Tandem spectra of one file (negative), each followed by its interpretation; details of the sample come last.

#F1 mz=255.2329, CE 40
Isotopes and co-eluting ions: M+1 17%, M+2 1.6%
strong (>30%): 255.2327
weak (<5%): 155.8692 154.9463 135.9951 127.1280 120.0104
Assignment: Ion formula probably C16H31O2-. This scan alone may not settle the call. Retention time: 2.0 min.

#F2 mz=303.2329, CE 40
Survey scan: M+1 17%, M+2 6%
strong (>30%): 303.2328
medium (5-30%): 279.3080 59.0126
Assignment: The ion is C20H31O2-. This scan alone may not settle the call. Retention time: 2.0 min.

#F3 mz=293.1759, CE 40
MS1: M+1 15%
strong (>30%): 293.1769 249.1862 236.1048 221.1543 220.1464 193.1592 96.9591
medium (5-30%): 274.8785 272.7441 192.1153 136.0889 95.0404
Assignment: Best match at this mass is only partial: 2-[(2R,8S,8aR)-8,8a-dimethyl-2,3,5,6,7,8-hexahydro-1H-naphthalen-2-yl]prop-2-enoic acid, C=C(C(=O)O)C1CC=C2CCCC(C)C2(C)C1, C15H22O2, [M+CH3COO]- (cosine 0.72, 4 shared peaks). Tentative formulas, best first: C17H25O4- (77% of fragment height). If C17H25O4-: fragment formulas: 249.1862 C16H25O2-, 221.1543 C14H21O2-, 193.1592 C13H21O-. Losses from the precursor: CO2 to 249.1862. Retention time: 2.0 min.

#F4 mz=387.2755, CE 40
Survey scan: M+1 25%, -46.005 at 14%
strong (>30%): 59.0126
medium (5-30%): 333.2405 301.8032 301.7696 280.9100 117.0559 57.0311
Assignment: Ion formula probably C21H39O6-. This scan alone may not settle the call. Retention time: 2.1 min.

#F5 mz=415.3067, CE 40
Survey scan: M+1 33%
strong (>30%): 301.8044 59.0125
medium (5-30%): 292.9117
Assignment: Ion formula probably C23H43O6-. This scan alone may not settle the call. Retention time: 2.1 min.

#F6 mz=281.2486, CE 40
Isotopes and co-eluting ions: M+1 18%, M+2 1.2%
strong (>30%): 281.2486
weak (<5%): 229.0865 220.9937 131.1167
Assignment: Ion formula probably C18H33O2-. This scan alone may not settle the call. Retention time: 2.1 min.

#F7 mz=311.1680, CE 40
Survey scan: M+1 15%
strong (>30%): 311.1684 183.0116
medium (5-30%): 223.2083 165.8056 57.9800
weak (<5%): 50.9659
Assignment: Likely formula C17H28O3S ([M-H]-, ion C17H27O3S-). This scan alone may not settle the call. Estimated probability 0.83. Retention time: 2.1 min.
Peak formulas, by exact mass: 183.0116 = C8H7O3S- loss of C9H20 | 311.1684 = C17H27O3S- (precursor)
Candidates for C17H28O3S [M-H]-, with the chance of each: 4-undecan-3-ylbenzenesulfonic acid, CCCCCCCCC(CC)c1ccc(S(=O)(=O)O)cc1 (0.10) | 4-undecan-6-ylbenzenesulfonic acid, CCCCCC(CCCCC)c1ccc(S(=O)(=O)O)cc1 (0.09) | C11-LAS, CCCCCCC(CCCC)c1ccc(S(=O)(=O)O)cc1 (0.06) | 4-undecan-2-ylbenzenesulfonic acid, CCCCCCCCCC(C)c1ccc(S(=O)(=O)O)cc1 (0.05) | other (0.70)

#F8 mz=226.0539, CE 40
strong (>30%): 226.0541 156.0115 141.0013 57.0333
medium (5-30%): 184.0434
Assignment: The ion is C10H12NO3S-. Retention time: 2.1 min.

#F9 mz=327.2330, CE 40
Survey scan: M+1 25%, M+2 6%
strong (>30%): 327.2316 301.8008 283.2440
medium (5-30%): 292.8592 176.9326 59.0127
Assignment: The ion is C22H31O2-. This scan alone may not settle the call. Retention time: 2.1 min.

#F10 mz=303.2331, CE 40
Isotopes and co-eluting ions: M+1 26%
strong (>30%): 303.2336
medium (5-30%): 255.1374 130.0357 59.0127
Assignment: Ion formula probably C20H31O2-. This scan alone may not settle the call. Retention time: 2.1 min.

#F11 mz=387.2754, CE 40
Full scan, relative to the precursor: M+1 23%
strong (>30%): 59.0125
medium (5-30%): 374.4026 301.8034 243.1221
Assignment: Ion formula probably C21H39O6-. This scan alone may not settle the call. Retention time: 2.1 min.

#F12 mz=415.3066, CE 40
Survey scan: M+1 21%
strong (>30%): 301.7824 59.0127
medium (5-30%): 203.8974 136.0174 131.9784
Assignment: Ion formula probably C23H43O6-. This scan alone may not settle the call. Retention time: 2.1 min.

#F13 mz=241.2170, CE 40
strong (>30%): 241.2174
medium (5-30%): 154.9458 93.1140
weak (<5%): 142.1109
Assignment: Ion formula probably C15H29O2-. This scan alone may not settle the call. Retention time: 2.1 min.

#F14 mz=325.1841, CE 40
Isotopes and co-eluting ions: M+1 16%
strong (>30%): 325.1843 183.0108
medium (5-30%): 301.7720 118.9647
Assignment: The ion is C18H29O3S-. This scan alone may not settle the call. Retention time: 2.1 min.

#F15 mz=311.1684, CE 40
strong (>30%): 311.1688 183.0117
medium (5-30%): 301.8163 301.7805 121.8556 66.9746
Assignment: Likely formula C17H28O3S ([M-H]-, ion C17H27O3S-). This scan alone may not settle the call. Estimated probability 0.93. Retention time: 2.1 min.
Peak formulas, by exact mass: 183.0117 = C8H7O3S- loss of C9H20 | 311.1688 = C17H27O3S- (precursor)
Candidates for C17H28O3S [M-H]-, with the chance of each: 4-undecan-3-ylbenzenesulfonic acid, CCCCCCCCC(CC)c1ccc(S(=O)(=O)O)cc1 (0.12) | 4-undecan-6-ylbenzenesulfonic acid, CCCCCC(CCCCC)c1ccc(S(=O)(=O)O)cc1 (0.10) | C11-LAS, CCCCCCC(CCCC)c1ccc(S(=O)(=O)O)cc1 (0.06) | 4-undecan-2-ylbenzenesulfonic acid, CCCCCCCCCC(C)c1ccc(S(=O)(=O)O)cc1 (0.06) | other (0.66)

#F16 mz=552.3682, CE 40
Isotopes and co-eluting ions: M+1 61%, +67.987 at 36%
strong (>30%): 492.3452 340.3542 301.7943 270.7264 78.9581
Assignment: The ion is C27H55NO8P-. Retention time: 2.2 min.

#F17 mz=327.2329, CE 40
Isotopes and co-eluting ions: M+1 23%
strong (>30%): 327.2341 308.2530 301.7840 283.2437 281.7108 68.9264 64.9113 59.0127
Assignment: The ion is C22H31O2-. This scan alone may not settle the call. Retention time: 2.2 min.

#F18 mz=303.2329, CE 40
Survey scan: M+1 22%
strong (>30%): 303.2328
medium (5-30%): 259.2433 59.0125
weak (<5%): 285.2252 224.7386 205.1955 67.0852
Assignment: Ion formula probably C20H31O2-. This scan alone may not settle the call. Estimated probability 0.88. Retention time: 2.2 min.
Peak formulas, by exact mass: 205.1955 = C15H25- loss of C5H6O2 | 259.2433 = C19H31- loss of CO2 | 303.2328 = C20H31O2- (precursor)

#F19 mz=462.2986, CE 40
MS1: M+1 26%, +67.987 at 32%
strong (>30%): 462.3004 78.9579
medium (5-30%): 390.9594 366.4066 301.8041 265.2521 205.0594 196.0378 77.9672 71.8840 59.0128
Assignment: Ion formula probably C23H45NO6P-. This scan alone may not settle the call. Retention time: 2.2 min.

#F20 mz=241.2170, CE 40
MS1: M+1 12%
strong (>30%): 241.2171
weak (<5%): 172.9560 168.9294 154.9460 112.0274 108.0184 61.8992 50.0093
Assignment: Ion formula probably C15H29O2-. This scan alone may not settle the call. Retention time: 2.2 min.

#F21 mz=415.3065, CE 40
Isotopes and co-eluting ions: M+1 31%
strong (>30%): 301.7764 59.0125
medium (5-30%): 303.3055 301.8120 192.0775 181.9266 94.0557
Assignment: Ion formula probably C23H43O6-. This scan alone may not settle the call. Retention time: 2.2 min.

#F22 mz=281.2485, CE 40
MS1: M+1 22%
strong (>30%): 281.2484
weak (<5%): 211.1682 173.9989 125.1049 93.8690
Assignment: Ion formula probably C18H33O2-. This scan alone may not settle the call. Retention time: 2.2 min.

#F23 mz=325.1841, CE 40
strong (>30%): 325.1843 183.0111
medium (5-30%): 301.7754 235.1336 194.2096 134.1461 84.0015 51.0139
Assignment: [M-H]- of C18H30O3S; a weak lead is 4-dodecan-3-ylbenzenesulfonic acid, CCCCCCCCCC(CC)c1ccc(S(=O)(=O)O)cc1 or something close to it. This scan alone may not settle the call. Estimated probability 0.50. Retention time: 2.2 min.
Peak formulas, by exact mass: 183.0111 = C8H7O3S- loss of C10H22 | 235.1336 = C14H19O3- loss of C4H10S | 325.1843 = C18H29O3S- (precursor)
Candidates for C18H30O3S [M-H]-, with the chance of each: 4-dodecan-3-ylbenzenesulfonic acid, CCCCCCCCCC(CC)c1ccc(S(=O)(=O)O)cc1 (0.22) | Dodecylbenzenesulfonic acid, CCCCCCCCCCCCc1ccc(S(=O)(=O)O)cc1 (0.07) | 4-dodecan-4-ylbenzenesulfonic acid, CCCCCCCCC(CCC)c1ccc(S(=O)(=O)O)cc1 (0.05) | 4-dodecan-6-ylbenzenesulfonic acid, CCCCCCC(CCCCC)c1ccc(S(=O)(=O)O)cc1 (0.05) | 4-dodecan-5-ylbenzenesulfonic acid, CCCCCCCC(CCCC)c1ccc(S(=O)(=O)O)cc1 (0.05) | other (0.56)

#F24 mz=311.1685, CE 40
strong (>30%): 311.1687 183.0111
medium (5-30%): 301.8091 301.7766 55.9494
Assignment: Likely formula C17H28O3S ([M-H]-, ion C17H27O3S-). This scan alone may not settle the call. Estimated probability 0.92. Retention time: 2.2 min.
Peak formulas, by exact mass: 183.0111 = C8H7O3S- loss of C9H20 | 311.1687 = C17H27O3S- (precursor)
Candidates for C17H28O3S [M-H]-, with the chance of each: 4-undecan-3-ylbenzenesulfonic acid, CCCCCCCCC(CC)c1ccc(S(=O)(=O)O)cc1 (0.12) | 4-undecan-6-ylbenzenesulfonic acid, CCCCCC(CCCCC)c1ccc(S(=O)(=O)O)cc1 (0.10) | C11-LAS, CCCCCCC(CCCC)c1ccc(S(=O)(=O)O)cc1 (0.06) | 4-undecan-2-ylbenzenesulfonic acid, CCCCCCCCCC(C)c1ccc(S(=O)(=O)O)cc1 (0.06) | other (0.66)

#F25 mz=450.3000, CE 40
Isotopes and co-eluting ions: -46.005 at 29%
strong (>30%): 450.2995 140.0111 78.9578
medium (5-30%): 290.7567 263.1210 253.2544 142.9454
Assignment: The ion is C22H45NO6P-. This scan alone may not settle the call. Retention time: 2.2 min.

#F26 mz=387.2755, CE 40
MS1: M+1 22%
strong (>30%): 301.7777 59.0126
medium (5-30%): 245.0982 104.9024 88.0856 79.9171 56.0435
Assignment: Ion formula probably C21H39O6-. This scan alone may not settle the call. Some main peaks are unassigned, so the spectrum may be mixed. Retention time: 2.3 min.

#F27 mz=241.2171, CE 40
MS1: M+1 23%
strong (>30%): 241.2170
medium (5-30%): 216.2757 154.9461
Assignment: Ion formula probably C15H29O2-. This scan alone may not settle the call. Retention time: 2.3 min.

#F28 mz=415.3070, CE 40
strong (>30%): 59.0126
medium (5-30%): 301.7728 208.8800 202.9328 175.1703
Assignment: Ion formula probably C23H43O6-. The spectrum may be mixed. Retention time: 2.3 min.

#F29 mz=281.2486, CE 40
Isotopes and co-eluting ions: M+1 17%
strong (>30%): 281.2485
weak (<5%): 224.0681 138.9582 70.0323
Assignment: Ion formula probably C18H33O2-. This scan alone may not settle the call. Retention time: 2.3 min.

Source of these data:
Organism or sample type: Homo sapiens; Rickettsia parkeri
Instrument: Thermo Q Exactive HF hybrid Orbitrap
Time: 4 days
Treatment: Rickettsia parkeri infection
Material: A549 cells
Strain: A549
Data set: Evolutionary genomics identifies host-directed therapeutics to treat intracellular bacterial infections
